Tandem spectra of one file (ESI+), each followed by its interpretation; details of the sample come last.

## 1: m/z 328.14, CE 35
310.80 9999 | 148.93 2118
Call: Best ion formula, uncertain: C15H22NO7+. The call may need more than this one scan. tR 46.5 min.

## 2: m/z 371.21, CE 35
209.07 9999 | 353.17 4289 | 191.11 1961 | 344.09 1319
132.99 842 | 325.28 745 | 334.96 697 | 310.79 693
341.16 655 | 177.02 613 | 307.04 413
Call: Best ion formula, uncertain: C20H27N4O3+. The call may need more than this one scan. tR 46.5 min.

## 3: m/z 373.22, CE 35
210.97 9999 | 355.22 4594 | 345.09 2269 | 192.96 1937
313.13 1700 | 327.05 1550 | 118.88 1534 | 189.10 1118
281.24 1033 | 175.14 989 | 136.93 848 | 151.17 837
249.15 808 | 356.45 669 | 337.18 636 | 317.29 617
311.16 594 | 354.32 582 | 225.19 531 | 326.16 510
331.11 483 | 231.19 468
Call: Best ion formula, uncertain: C19H33O7+. The call may need more than this one scan. tR 47.0 min.

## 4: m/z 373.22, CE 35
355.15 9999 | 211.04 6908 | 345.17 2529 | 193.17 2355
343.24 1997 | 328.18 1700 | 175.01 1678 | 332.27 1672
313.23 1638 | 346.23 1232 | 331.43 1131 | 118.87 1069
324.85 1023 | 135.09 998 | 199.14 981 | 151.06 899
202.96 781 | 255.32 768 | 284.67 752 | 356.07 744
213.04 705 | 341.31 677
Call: Best ion formula, uncertain: C19H33O7+. The call may need more than this one scan. tR 47.0 min.

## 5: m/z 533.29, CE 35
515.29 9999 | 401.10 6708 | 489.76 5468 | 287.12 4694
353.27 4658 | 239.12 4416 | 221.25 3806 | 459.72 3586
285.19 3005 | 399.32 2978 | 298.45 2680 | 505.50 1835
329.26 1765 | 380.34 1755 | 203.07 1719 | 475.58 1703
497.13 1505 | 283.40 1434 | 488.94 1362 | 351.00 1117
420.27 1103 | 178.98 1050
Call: Best ion formula, uncertain: C26H45O11+. The call may need more than this one scan. tR 47.1 min.

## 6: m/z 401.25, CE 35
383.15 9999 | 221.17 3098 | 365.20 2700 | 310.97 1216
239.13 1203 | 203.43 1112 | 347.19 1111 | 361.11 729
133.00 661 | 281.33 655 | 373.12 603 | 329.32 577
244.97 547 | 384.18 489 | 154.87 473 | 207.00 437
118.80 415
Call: Best ion formula, uncertain: C21H37O7+. The call may need more than this one scan. tR 47.6 min.

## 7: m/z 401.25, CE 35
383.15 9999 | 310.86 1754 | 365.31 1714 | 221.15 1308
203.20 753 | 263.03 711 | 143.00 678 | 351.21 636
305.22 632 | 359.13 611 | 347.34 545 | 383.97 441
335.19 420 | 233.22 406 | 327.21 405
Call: Best ion formula, uncertain: C21H37O7+. The call may need more than this one scan. tR 47.6 min.

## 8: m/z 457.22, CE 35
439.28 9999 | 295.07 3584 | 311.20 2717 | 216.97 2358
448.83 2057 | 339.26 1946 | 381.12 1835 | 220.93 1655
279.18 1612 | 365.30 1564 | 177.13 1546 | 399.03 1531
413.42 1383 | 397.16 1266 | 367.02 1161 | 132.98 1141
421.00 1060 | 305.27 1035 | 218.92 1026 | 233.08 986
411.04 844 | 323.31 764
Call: Best ion formula, uncertain: C21H33N2O9+. The call may need more than this one scan. tR 47.7 min.

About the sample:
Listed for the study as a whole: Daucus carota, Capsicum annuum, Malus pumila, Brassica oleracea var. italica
Instrument: LTQ-FT (Thermo Fisher Scientific)
Sample metadata: organism: Fragaria x ananassa; tissue: fruit; isolate: KDRI2022_SE62_KP015
Title: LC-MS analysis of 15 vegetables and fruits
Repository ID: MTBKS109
